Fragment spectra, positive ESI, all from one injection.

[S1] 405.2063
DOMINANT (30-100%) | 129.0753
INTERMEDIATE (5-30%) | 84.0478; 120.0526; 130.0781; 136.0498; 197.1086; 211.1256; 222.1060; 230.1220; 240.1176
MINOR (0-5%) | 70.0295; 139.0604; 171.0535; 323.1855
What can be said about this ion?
Probably not a sample metabolite as such: magnesium adduct ion, MgC14H34N2O8Na+. RT = 1.8 min

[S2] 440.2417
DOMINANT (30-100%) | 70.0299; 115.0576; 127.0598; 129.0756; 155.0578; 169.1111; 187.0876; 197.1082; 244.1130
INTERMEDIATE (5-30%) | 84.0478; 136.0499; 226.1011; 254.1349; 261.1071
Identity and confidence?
Formula: undetermined. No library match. RT = 1.8 min

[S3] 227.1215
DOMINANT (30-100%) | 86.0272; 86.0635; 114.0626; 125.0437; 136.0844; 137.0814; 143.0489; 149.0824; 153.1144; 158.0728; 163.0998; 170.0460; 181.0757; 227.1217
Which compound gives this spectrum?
Formula: undetermined. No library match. RT = 2.2 min

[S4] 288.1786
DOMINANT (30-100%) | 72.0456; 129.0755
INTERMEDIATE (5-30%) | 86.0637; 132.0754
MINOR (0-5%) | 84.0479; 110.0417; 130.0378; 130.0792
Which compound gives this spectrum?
Probably not a sample metabolite as such: magnesium adduct ion, MgC13H28O5+. RT = 2.2 min

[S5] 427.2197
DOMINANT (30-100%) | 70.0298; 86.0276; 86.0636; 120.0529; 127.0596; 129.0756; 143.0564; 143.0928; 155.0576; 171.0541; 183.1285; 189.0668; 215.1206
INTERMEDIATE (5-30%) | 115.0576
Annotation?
Fragments with one fitting formula: 143.0928 C5H11N4O+. Formula: undetermined. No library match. RT = 2.3 min

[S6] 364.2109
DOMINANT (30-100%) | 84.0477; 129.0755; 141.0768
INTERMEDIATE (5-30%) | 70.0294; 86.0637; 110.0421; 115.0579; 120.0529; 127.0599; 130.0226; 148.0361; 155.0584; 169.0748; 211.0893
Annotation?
Fragments with one fitting formula: 141.0768 C5H9N4O+. Formula: undetermined. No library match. RT = 2.3 min

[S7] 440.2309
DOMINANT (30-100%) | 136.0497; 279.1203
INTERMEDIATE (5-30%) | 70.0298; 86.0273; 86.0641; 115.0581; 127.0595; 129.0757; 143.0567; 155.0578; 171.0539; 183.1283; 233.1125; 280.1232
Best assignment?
Formula: undetermined. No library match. RT = 2.3 min

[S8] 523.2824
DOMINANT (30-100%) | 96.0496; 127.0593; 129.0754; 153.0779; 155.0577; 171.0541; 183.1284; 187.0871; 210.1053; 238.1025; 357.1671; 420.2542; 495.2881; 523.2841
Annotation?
Formula: undetermined. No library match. RT = 2.3 min

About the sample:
Organism or sample type: Micrococcus sp.
Instrument: impact HD
Run details: setting: human skin isolate; extract: SPE HLB, 100% MeOH elution; medium: TSB; material: culture extract of skin isolate
Dataset: Human Skin Microbiome Isolates
